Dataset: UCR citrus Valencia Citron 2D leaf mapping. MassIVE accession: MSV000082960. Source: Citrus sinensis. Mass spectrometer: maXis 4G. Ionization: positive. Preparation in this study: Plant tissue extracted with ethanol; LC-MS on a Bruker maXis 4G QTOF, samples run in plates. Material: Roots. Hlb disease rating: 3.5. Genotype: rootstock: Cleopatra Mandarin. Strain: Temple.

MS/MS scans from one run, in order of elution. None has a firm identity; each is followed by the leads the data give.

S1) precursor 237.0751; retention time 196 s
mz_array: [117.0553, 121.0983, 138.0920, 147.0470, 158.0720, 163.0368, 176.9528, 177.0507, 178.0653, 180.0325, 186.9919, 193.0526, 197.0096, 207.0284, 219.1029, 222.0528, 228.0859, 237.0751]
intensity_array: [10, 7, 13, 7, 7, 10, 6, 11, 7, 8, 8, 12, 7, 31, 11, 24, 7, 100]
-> C12H13O5+; most likely C12H12O5 as [M+H]+. No structure assigned.

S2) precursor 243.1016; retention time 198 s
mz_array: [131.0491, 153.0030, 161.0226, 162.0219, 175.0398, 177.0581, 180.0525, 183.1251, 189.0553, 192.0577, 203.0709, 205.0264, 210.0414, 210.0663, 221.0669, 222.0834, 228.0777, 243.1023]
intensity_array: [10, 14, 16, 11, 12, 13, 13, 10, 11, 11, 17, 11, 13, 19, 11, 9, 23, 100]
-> Composition C15H15O3+; not identified further.

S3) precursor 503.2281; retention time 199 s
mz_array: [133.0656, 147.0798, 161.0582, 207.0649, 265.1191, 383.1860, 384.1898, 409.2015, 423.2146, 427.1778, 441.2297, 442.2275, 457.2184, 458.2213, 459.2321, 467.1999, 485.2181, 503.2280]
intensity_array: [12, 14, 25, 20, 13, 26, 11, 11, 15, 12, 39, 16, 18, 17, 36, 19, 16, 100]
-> Ion formula probably C27H35O9+. This scan alone may not settle the call. (p = 0.79).
Chance of each structure for C27H34O9 [M+H]+: Isocyclocalamin, COC(=O)CC1OC(C)(C)C2C(O)C(=O)C3(C)C(CCC4(C)C(c5ccoc5)OC(=O)C5OC543)C12C 0.08; Cyclocalamin, COC(=O)CC1OC(C)(C)C2C(=O)C(O)C3(C)C(CCC4(C)C(c5ccoc5)OC(=O)C5OC543)C12C 0.08; COC(=O)CC1OC(C)(C)C2CC(=O)C3(C)C(C(O)CC4(C)C(c5ccoc5)OC(=O)C5OC543)C12C 0.03; something else 0.81
Peaks: m/z 147.0798 C10H11O+; m/z 161.0582 C10H9O2+; m/z 207.0649 C11H11O4+; m/z 265.1191 C18H17O2+; m/z 383.1860 C23H27O5+; m/z 409.2015 C25H29O5+ (C2H6O4 lost); m/z 423.2146 C26H31O5+ (CH4O4 lost); m/z 457.2184 C26H33O7+ (CH2O2 lost); m/z 459.2321 C26H35O7+ (CO2 lost); m/z 467.1999 C27H31O7+ (2 H2O lost); m/z 485.2181 C27H33O8+ (H2O lost); m/z 503.2280 precursor

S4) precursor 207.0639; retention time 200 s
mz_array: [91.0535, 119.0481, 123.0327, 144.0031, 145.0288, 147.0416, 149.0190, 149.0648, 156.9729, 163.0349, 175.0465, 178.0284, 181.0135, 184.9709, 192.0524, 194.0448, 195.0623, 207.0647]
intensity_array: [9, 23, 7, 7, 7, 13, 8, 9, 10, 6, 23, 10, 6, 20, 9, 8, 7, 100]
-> Composition C11H11O4+; not identified further. This scan alone may not settle the call.

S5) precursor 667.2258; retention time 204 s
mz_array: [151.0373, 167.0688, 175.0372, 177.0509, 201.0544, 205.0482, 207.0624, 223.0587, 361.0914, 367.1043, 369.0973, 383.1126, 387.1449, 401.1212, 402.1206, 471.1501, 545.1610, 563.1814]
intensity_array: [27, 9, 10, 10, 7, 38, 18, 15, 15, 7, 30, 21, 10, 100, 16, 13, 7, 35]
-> C31H39O16+; most likely C31H38O16 as [M+H]+. No structure assigned. This scan alone may not settle the call. (p = 0.70).
Peaks: m/z 151.0373 C8H7O3+; m/z 167.0688 C9H11O3+; m/z 175.0372 C10H7O3+; m/z 201.0544 C12H9O3+; m/z 205.0482 C11H9O4+; m/z 207.0624 C11H11O4+; m/z 223.0587 C11H11O5+; m/z 361.0914 C18H17O8+; m/z 367.1043 C10H23O14+; m/z 387.1449 C14H27O12+; m/z 401.1212 C21H21O8+; m/z 471.1501 C21H27O12+; m/z 545.1610 C27H29O12+

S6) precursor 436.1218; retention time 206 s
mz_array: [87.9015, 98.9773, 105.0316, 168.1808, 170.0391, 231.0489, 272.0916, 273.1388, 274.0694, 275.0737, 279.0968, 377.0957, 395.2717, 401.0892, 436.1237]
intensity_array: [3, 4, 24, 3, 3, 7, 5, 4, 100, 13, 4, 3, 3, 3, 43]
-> Ion formula probably C20H22NO10+. This scan alone may not settle the call. (p = 0.74).
Peaks: m/z 105.0316 C7H5O+; m/z 231.0489 C9H11O7+; m/z 272.0916 C15H14NO4+; m/z 274.0694 C14H12NO5+; m/z 436.1237 precursor

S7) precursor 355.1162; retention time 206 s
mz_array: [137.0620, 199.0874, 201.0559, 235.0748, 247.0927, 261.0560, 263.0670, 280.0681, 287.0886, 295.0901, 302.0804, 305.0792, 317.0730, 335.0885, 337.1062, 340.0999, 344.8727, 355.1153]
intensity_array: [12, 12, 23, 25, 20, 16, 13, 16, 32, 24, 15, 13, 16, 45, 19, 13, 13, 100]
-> Composition C20H19O6+; not identified further. This scan alone may not settle the call.

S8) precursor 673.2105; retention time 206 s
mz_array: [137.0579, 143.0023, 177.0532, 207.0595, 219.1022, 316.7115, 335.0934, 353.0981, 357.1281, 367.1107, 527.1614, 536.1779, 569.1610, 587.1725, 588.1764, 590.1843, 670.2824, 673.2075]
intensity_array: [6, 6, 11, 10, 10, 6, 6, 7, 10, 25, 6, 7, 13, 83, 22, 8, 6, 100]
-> Ion formula probably C31H38NaO15+. (p = 0.82).
Peaks: m/z 137.0579 C8H9O2+; m/z 177.0532 C10H9O3+; m/z 207.0595 C9H12NaO4+; m/z 673.2075 precursor

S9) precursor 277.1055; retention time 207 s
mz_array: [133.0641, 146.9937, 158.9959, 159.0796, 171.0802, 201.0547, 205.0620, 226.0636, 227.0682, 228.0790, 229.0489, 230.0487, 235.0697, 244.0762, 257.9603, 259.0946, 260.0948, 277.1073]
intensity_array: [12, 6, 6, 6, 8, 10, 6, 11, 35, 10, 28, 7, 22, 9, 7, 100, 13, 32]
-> Ion formula probably C15H17O5+. (p = 0.59).
Peaks: m/z 133.0641 C9H9O+; m/z 159.0796 C11H11O+; m/z 171.0802 C12H11O+; m/z 201.0547 C12H9O3+ (C3H8O2 lost); m/z 205.0620 C15H9O+ (H8O4 lost); m/z 227.0682 C14H11O3+ (CH6O2 lost); m/z 229.0489 C13H9O4+ (C2H8O lost); m/z 259.0946 C15H15O4+ (H2O lost); m/z 277.1073 precursor

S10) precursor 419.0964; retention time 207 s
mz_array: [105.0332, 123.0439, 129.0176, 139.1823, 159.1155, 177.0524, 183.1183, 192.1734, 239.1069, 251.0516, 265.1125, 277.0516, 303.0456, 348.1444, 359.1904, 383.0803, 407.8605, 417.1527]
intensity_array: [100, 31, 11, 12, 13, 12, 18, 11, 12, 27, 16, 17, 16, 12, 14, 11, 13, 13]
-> Ion formula probably C20H19O10+. (p = 0.58).
Peaks: m/z 105.0332 C7H5O+; m/z 123.0439 C7H7O2+; m/z 129.0176 C5H5O4+; m/z 159.1155 C12H15+; m/z 177.0524 C10H9O3+; m/z 239.1069 C16H15O2+; m/z 251.0516 C12H11O6+; m/z 277.0516 C10H13O9+; m/z 303.0456 C15H11O7+

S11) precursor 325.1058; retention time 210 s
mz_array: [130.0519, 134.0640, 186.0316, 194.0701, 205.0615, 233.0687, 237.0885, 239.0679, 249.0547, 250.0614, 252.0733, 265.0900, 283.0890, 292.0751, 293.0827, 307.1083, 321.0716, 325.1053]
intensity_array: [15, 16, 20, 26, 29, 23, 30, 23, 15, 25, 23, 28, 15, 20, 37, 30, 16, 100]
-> Ion formula probably C19H17O5+.

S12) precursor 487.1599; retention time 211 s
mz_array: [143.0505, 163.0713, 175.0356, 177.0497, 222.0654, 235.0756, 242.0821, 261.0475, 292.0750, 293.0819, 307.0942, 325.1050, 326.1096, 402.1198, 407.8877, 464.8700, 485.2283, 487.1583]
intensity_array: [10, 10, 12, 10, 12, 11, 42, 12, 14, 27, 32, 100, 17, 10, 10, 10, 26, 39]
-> Ion formula probably C25H27O10+. This scan alone may not settle the call. (p = 0.78).
Peaks: m/z 235.0756 C16H11O2+; m/z 307.0942 C19H15O4+; m/z 325.1050 C19H17O5+; m/z 487.1583 precursor

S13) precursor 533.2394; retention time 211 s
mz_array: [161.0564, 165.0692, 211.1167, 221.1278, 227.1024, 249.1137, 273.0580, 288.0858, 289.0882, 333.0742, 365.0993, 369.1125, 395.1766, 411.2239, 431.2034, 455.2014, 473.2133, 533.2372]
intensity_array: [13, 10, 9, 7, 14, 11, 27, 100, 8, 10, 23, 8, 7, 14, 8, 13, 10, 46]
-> Ion formula probably C29H33N4O6+. (p = 0.58).
Chance of each structure for C29H32N4O6 [M+H]+: COc1ccc(C2C(=C(O)c3cnn(-c4ccccc4)c3C)C(=O)C(=O)N2CCN2CCOCC2)cc1OC 0.14; something else 0.86
Peaks: m/z 165.0692 C13H9+; m/z 221.1278 C12H17N2O2+; m/z 227.1024 C10H15N2O4+; m/z 273.0580 C12H9N4O4+; m/z 288.0858 C15H14NO5+; m/z 333.0742 C20H13O5+; m/z 365.0993 C21H17O6+; m/z 431.2034 C25H27N4O3+; m/z 473.2133 C27H29N4O4+ (C2H4O2 lost); m/z 533.2372 precursor

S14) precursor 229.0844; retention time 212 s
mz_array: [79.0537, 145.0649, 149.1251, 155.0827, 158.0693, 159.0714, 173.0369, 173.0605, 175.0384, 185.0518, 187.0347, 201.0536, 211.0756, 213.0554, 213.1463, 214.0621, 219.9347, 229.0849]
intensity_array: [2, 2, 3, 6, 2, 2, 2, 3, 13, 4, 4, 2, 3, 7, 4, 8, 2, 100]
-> Ion formula probably C14H13O3+.

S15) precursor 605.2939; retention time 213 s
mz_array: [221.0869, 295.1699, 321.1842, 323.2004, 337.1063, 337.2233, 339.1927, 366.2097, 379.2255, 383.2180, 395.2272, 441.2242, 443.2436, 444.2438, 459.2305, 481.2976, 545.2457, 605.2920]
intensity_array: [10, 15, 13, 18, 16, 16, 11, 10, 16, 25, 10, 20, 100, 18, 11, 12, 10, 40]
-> Ion formula probably C32H45O11+. This scan alone may not settle the call.

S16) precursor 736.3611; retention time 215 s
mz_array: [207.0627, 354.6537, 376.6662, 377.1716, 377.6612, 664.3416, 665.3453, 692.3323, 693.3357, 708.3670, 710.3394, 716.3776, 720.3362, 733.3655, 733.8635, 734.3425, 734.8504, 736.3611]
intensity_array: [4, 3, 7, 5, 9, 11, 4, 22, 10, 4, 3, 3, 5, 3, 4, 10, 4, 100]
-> C35H51N7NaO9+; most likely C35H51N7O9 as [M+Na]+. No structure assigned. This scan alone may not settle the call. (p = 0.87).
Peaks: m/z 708.3670 C34H51N7NaO8+ (CO lost); m/z 736.3611 precursor

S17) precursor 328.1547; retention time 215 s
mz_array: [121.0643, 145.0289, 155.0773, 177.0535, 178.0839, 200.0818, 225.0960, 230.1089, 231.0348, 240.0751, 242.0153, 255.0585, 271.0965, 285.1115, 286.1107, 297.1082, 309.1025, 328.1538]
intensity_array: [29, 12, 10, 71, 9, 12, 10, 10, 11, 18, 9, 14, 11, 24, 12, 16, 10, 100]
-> C19H22NO4+; most likely C19H21NO4 as [M+H]+. No structure assigned. (p = 0.75).
Chance of each structure for C19H21NO4 [M+H]+: COc1ccc(CCNC(=O)C=Cc2ccc(O)c(OC)c2)cc1 0.19; COc1cc(C=CC(=O)NCCCc2ccc(O)cc2)ccc1O (in silico) 0.03; something else 0.78
Peaks: m/z 121.0643 C8H9O+; m/z 145.0289 C9H5O2+; m/z 177.0535 C10H9O3+; m/z 178.0839 C10H12NO2+; m/z 271.0965 C16H15O4+ (C3H7N lost); m/z 285.1115 C17H17O4+ (C2H5N lost); m/z 297.1082 C18H17O4+ (CH5N lost); m/z 328.1538 precursor

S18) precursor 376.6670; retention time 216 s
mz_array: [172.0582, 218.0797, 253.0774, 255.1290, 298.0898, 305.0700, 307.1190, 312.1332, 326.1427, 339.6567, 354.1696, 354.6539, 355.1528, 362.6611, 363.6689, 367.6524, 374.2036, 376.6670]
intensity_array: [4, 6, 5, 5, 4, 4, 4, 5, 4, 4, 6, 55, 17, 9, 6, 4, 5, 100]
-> Likely inorganic or metal-containing ion. This scan alone may not settle the call. (p = 0.76)

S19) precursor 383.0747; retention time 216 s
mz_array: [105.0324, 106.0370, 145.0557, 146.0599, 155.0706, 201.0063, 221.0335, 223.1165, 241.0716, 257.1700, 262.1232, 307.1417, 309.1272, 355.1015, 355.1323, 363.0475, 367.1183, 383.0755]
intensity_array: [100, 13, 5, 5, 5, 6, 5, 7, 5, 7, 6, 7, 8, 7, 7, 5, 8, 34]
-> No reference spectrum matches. Candidate ion formulas, none certain: C17H15F3N2O3P+ (68% of fragment height).

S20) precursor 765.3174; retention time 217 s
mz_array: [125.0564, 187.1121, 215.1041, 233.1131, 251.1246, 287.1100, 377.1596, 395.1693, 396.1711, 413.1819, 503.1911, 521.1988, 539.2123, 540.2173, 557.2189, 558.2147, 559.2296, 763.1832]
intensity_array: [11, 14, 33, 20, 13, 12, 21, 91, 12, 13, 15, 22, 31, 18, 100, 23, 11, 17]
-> Ion formula probably C34H53O19+. (p = 0.79).
Peaks: m/z 187.1121 C13H15O+; m/z 215.1041 C14H15O2+; m/z 251.1246 C14H19O4+; m/z 287.1100 C13H19O7+; m/z 395.1693 C20H27O8+; m/z 503.1911 C19H35O15+; m/z 557.2189 C26H37O13+; m/z 559.2296 C26H39O13+

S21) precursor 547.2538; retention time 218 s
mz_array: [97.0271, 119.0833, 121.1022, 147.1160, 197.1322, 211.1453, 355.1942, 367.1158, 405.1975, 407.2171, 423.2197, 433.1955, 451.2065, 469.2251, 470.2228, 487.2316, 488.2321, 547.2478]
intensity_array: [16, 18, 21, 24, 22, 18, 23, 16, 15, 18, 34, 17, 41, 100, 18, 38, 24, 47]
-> Ion formula probably C29H39O10+. (p = 0.79).
Chance of each structure for C29H38O10 [M+H]+: C=C1C2CCC3(C)C(C4=CC(=O)OC4O)OC(=O)CC13OC1CC(OC(C)=O)C(C)(C)C(CC(=O)OC)C12C 0.06; C=C1C2CCC3(C)C(C4=CC(O)OC4=O)OC(=O)CC13OC1CC(OC(C)=O)C(C)(C)C(CC(=O)OC)C12C 0.05; something else 0.89
Peaks: m/z 97.0271 C5H5O2+; m/z 119.0833 C9H11+; m/z 147.1160 C11H15+; m/z 197.1322 C15H17+; m/z 211.1453 C16H19+; m/z 355.1942 C15H31O9+; m/z 407.2171 C26H31O4+; m/z 433.1955 C27H29O5+; m/z 451.2065 C27H31O6+ (C2H8O4 lost); m/z 487.2316 C27H35O8+ (C2H4O2 lost); m/z 547.2478 precursor

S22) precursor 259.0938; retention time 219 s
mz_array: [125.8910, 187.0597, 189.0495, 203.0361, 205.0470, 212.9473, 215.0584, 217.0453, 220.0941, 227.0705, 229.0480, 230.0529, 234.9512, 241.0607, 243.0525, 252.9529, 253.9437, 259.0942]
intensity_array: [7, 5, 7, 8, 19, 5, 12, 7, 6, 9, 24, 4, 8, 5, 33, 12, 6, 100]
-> Composition C15H15O4+; not identified further. This scan alone may not settle the call.

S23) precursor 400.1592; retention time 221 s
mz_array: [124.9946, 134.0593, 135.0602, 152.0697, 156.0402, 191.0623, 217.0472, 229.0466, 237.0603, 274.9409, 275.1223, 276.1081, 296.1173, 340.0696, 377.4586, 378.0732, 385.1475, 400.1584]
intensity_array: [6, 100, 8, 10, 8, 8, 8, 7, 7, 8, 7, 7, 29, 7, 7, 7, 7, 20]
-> Ion formula probably C18H26NO9+. This scan alone may not settle the call. (p = 0.84).
Peaks: m/z 134.0593 C8H8NO+; m/z 152.0697 C8H10NO2+; m/z 217.0472 C12H9O4+; m/z 237.0603 C8H13O8+; m/z 276.1081 C11H18NO7+; m/z 400.1584 precursor

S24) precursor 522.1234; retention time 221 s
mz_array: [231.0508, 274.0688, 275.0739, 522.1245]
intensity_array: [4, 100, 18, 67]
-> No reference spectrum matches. Candidate ion formulas, none certain: C18H29NNaO13S+ (84% of fragment height).

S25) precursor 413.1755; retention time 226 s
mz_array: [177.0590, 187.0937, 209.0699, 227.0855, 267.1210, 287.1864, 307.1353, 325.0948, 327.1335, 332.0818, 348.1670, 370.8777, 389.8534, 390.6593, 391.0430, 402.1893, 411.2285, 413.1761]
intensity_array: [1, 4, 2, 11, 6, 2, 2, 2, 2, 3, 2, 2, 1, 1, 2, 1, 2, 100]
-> C18H30NaO9+; most likely C18H30O9 as [M+Na]+. No structure assigned. This scan alone may not settle the call. (p = 0.88).
Peaks: m/z 267.1210 C14H19O5+; m/z 413.1761 precursor
